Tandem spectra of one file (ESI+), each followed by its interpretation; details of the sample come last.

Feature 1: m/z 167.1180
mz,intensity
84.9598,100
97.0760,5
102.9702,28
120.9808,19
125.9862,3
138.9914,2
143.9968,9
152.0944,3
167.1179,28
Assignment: Best ion formula, uncertain: C9H15N2O+. This spectrum alone may not be enough to confirm it. Some main peaks are unassigned, so the spectrum may be mixed. Eluted at 4.9 min.

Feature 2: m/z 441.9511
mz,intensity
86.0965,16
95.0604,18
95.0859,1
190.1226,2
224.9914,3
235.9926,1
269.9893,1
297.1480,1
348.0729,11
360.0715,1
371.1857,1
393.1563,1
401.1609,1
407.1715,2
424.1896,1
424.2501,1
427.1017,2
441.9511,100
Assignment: By mass alone: 95.0859 C7H11+, 95.0604 C5H7N2+, 86.0965 C5H12N+. Eluted at 5.0 min.

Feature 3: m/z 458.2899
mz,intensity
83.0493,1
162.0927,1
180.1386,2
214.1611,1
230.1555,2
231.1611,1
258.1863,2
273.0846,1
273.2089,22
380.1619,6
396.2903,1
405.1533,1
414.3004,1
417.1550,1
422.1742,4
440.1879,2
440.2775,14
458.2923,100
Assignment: Best ion formula, uncertain: C27H40NO5+. Eluted at 4.8 min.

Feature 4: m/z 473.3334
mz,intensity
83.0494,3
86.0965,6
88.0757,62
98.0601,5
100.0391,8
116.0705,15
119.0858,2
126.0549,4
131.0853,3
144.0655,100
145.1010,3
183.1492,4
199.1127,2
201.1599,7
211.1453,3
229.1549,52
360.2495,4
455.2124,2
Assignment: Ranked ion formulas (unconfirmed): C23H45N4O6+ (score 0.44, explains 92%). By mass alone: 144.0655 C6H10NO3+, 116.0705 C5H10NO2+, 100.0391 C4H6NO2+, 88.0757 C4H10NO+, 86.0965 C5H12N+. Eluted at 5.6 min.

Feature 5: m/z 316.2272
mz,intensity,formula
109.0649,1,C7H9O+
131.0847,1,C10H11+
136.0761,1,C8H10NO+
148.1119,1,C10H14N+
176.1068,1,C11H14NO+
190.1590,1,C13H20N+
214.1583,1,C15H20N+
246.1487,1,C15H20NO2+ loss of C5H10
270.1496,1,
270.1861,1,C18H24NO+ loss of C2H6O
272.1992,2,
275.1364,2,
288.1627,1,
288.1956,10,C18H26NO2+ loss of C2H4
298.1473,1,
298.1792,2,
299.1496,1,
316.2273,100,C20H30NO2+ precursor
Assignment: Best ion formula, uncertain: C20H30NO2+. (p = 0.56). Eluted at 5.2 min.

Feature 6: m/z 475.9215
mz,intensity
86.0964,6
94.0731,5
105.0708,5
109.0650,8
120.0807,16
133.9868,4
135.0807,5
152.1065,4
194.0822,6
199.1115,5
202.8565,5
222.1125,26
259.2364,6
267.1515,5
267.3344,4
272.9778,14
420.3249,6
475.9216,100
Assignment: By mass alone: 135.0807 C9H11O+, 120.0807 C8H10N+, 109.0650 C7H9O+, 86.0964 C5H12N+. Eluted at 5.1 min.

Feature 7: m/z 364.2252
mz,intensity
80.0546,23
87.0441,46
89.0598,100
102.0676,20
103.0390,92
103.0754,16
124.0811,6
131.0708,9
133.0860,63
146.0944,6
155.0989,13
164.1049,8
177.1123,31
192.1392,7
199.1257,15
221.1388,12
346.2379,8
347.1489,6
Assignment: By mass alone: 133.0860 C6H13O3+, 131.0708 C6H11O3+, 103.0754 C5H11O2+, 103.0390 C4H7O3+, 89.0598 C4H9O2+, 87.0441 C4H7O2+. Eluted at 5.0 min.

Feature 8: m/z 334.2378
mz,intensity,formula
95.0853,3,C7H11+
105.0700,4,C8H9+
119.0854,3,C9H11+
159.1173,3,C12H15+
182.1534,4,C11H20NO+
191.1420,3,
203.1437,5,C14H19O+
248.1646,4,C15H22NO2+ loss of C5H10O
261.1089,7,
266.1752,18,C15H24NO3+ loss of C5H8
288.1647,3,
293.1352,26,
302.1401,3,
316.1197,4,
316.1559,8,
316.1919,3,
316.2277,23,C20H30NO2+ loss of H2O
334.2373,100,C20H32NO3+ precursor
Assignment: The ion is C20H32NO3+. (p = 0.94). Eluted at 5.5 min.

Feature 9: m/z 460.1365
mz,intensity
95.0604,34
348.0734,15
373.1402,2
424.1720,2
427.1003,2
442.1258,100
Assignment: Ranked ion formulas (unconfirmed): C21H22N3O9+ (score 0.15, explains 83%); C22H18N7O5+ (score 0.12, explains 79%). Losses from the precursor: H2O to 442.1258. By mass alone: 95.0604 C5H7N2+. Eluted at 4.8 min.

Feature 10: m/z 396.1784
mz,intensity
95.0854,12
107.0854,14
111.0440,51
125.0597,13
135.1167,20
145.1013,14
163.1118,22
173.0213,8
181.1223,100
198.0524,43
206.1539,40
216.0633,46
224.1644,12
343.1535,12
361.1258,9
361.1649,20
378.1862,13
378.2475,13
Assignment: Ranked ion formulas (unconfirmed): C16H31NO8P+ (score 0.55, explains 86%); C21H27NNaO5+ (score 0.09, explains 86%). Under C16H31NO8P+: assigned ions: 224.1644 C13H22NO2+, 216.0633 C5H15NO6P+, 206.1539 C13H20NO+, 198.0524 C5H13NO5P+, 181.1223 C11H17O2+, 173.0213 C3H10O6P+, 163.1118 C11H15O+, 145.1013 C11H13+, 135.1167 C10H15+, 125.0597 C7H9O2+, 111.0440 C6H7O2+, 107.0854 C8H11+, 95.0854 C7H11+. Eluted at 5.2 min.

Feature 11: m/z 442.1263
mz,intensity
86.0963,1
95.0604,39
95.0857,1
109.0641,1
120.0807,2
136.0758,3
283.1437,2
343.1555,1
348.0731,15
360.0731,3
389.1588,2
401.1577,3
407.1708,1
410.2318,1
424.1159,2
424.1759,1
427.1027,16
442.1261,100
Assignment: By mass alone: 136.0758 C8H10NO+, 95.0604 C5H7N2+. Eluted at 5.3 min.

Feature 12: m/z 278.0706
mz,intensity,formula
91.0542,5,C7H7+
165.0231,6,C6H5N4S+
186.1489,2,
216.0338,1,
217.0419,3,
232.0652,32,C10H10N5S+ loss of CH2O2
260.0601,42,C11H10N5OS+ loss of H2O
278.0708,100,C11H12N5O2S+ precursor
Assignment: Best ion formula, uncertain: C11H12N5O2S+. (p = 0.63). Eluted at 5.0 min.

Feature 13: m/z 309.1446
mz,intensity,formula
126.0550,11,C6H8NO2+
133.1012,100,C10H13+
135.1168,70,C10H15+
151.1118,11,C10H15O+
166.0864,9,C9H12NO2+
179.0815,28,C9H11N2O2+
188.1072,9,C12H14NO+
193.1223,42,C12H17O2+
204.1020,22,C12H14NO2+
206.1176,54,C12H16NO2+
232.0969,28,C13H14NO3+ loss of C2H7NO2
249.1261,10,
250.1075,84,C13H16NO4+ loss of C2H5NO
264.1228,14,C14H18NO4+ loss of CH3NO
277.1191,11,C14H17N2O4+ loss of CH4O
277.1547,42,
291.1283,12,
309.1429,54,C15H21N2O5+ precursor
Assignment: Best ion formula, uncertain: C15H21N2O5+. (p = 0.56). Eluted at 5.6 min.

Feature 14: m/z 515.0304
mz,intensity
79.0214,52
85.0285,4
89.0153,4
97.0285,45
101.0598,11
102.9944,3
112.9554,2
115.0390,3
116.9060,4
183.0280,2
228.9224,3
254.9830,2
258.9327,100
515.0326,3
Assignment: By mass alone: 101.0598 C5H9O2+, 97.0285 C5H5O2+. Eluted at 4.9 min.

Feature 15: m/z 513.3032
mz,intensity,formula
86.0965,52,C5H12N+
88.0395,7,C3H6NO2+
115.0867,65,C5H11N2O+
127.0865,24,C6H11N2O+
131.1182,8,C6H15N2O+
157.0972,41,C7H13N2O2+
184.1083,8,C8H14N3O2+
185.1649,26,C10H21N2O+
209.0926,15,C10H13N2O3+
213.1603,7,C11H21N2O2+
226.1204,9,
227.1025,12,C10H15N2O4+
243.1341,36,C11H19N2O4+
244.1292,100,C10H18N3O4+
301.1509,71,C12H21N4O5+
357.2133,14,C16H29N4O5+
414.2357,26,C18H32N5O6+ loss of C5H9NO
456.2822,12,C21H38N5O6+ loss of C2H3NO
Assignment: Best ion formula, uncertain: C23H41N6O7+. (p = 0.56). Eluted at 5.4 min.

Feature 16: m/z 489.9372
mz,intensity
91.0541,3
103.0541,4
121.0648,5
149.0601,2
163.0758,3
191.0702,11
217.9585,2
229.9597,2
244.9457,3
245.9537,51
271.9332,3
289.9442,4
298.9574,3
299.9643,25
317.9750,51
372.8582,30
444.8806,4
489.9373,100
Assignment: Likely inorganic or metal-containing ion. (p = 0.80). Eluted at 5.0 min.

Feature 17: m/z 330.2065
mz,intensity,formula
105.0703,1,C8H9+
134.0963,1,C9H12N+
137.0964,1,C9H13O+
215.1676,1,C15H21N+•
220.9352,1,
256.1711,1,
270.1861,2,C18H24NO+ loss of C2H4O2
284.1646,1,C18H22NO2+ loss of C2H6O
284.2004,1,C19H26NO+ loss of CH2O2
289.1054,1,
295.1185,1,
295.1537,1,
302.1767,1,
312.1326,1,
312.1656,1,
312.1971,2,
313.1242,1,
330.2077,100,C20H28NO3+ precursor
Assignment: The ion is C20H28NO3+. (p = 0.97). Eluted at 4.8 min.
Ranked candidates for C20H27NO3 [M+H]+: Hetisine, C=C1CC23CC4C5C6(C)CC(O)CC57C(C2C(O)C1C(O)C37)N4C6: 0.15 | Trilostane, CC12CCC3C(CCC45OC4C(O)=C(C#N)CC35C)C1CCC2O: 0.07 | Tanwusine, C=C1C2CC3C4N5CC6(C)CC(O)CC47C6C5CC3(C1O)C7C2O: 0.05 | not listed: 0.73

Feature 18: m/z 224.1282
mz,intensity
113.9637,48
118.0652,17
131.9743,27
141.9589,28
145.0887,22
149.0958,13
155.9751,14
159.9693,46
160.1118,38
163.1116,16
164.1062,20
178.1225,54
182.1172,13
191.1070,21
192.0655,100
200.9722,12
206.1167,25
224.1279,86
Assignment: Best ion formula, uncertain: C12H18NO3+. Eluted at 5.2 min.

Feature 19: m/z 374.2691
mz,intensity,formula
93.0701,2,C7H9+
95.0857,2,C7H11+
105.0698,2,C8H9+
121.1012,2,C9H13+
171.1172,1,C13H15+
202.1588,3,C14H20N+
217.1833,2,
260.2009,36,C17H26NO+
293.1382,2,
310.1819,3,
320.1646,2,
321.1345,2,
333.1331,3,
338.1754,5,
346.2039,2,
356.1876,12,
356.2599,2,
374.2697,100,C23H36NO3+ precursor
Assignment: Best ion formula, uncertain: C23H36NO3+. (p = 0.89). Eluted at 5.5 min.

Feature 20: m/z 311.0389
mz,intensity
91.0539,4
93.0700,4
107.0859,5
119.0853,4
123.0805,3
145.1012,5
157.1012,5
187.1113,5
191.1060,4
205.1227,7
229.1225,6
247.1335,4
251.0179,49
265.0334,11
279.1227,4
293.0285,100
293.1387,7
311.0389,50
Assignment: Ranked ion formulas (unconfirmed): C13H11O9+ (score 0.63, explains 60%); C13H16BrN2O2+ (score 0.36, explains 76%). The first would be C13H10O9 as [M+H]+. Under C13H11O9+: fragments: 293.0285 C13H9O8+, 265.0334 C12H9O7+, 251.0179 C11H7O7+. Losses from the precursor: H2O to 293.0285, CH2O2 to 265.0334, C2H4O2 to 251.0179. Eluted at 5.0 min.

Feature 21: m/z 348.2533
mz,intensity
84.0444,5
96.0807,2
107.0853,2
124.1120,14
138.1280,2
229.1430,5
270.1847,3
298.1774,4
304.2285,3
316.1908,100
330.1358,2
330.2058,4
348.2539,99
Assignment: Best ion formula, uncertain: C21H34NO3+. Eluted at 4.9 min.

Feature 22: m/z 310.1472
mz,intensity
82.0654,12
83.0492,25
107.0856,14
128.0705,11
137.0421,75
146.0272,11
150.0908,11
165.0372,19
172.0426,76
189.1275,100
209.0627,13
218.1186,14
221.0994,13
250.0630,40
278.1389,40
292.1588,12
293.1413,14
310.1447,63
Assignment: Ranked ion formulas (unconfirmed): C16H24NO3S+ (score 0.54, explains 75%). The first would be C16H23NO3S as [M+H]+. Under C16H24NO3S+: fragments: 221.0994 C13H17OS+, 209.0627 C11H13O2S+, 189.1275 C13H17O+, 172.0426 C7H10NO2S+, 165.0372 C9H9OS+, 150.0908 C9H12NO+, 146.0272 C5H8NO2S+, 137.0421 C8H9S+, 128.0705 C6H10NO2+, 107.0856 C8H11+, 83.0492 C5H7O+, 82.0654 C5H8N+. Eluted at 5.0 min.

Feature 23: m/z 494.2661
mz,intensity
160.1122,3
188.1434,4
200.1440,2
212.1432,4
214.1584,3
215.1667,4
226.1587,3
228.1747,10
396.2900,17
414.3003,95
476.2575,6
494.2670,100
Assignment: Ranked ion formulas (unconfirmed): C26H41NO6P+ (score 0.90, explains 100%). The first would be C26H40NO6P as [M+H]+. Under C26H41NO6P+: peaks explained: 476.2575 C26H39NO5P+, 414.3003 C26H40NO3+, 396.2900 C26H38NO2+, 228.1747 C16H22N+, 212.1432 C15H18N+, 188.1434 C13H18N+. Losses from the precursor: HPO3 to 414.3003, H3PO4 to 396.2900. Eluted at 5.3 min.

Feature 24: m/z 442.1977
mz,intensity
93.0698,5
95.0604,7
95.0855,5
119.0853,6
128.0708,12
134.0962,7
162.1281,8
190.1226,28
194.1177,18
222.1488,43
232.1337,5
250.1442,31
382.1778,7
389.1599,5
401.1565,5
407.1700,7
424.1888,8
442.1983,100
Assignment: Losses from the precursor: C2H4O2 to 382.1778. By mass alone: 162.1281 C11H16N+, 134.0962 C9H12N+, 128.0708 C6H10NO2+, 119.0853 C9H11+, 95.0855 C7H11+, 95.0604 C5H7N2+, 93.0698 C7H9+. Eluted at 5.6 min.

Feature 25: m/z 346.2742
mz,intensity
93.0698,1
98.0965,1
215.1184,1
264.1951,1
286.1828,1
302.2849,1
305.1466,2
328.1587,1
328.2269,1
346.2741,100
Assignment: The ion is C22H36NO2+. Eluted at 5.5 min.

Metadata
Source given for the study: environmental samples
MS platform: Q Exactive
Setting: oxycline
Method: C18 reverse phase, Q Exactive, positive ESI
Extract: solid phase extraction (PPL), methanol
Material: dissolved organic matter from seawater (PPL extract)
Title: Lab ETNP 2017 and 2018
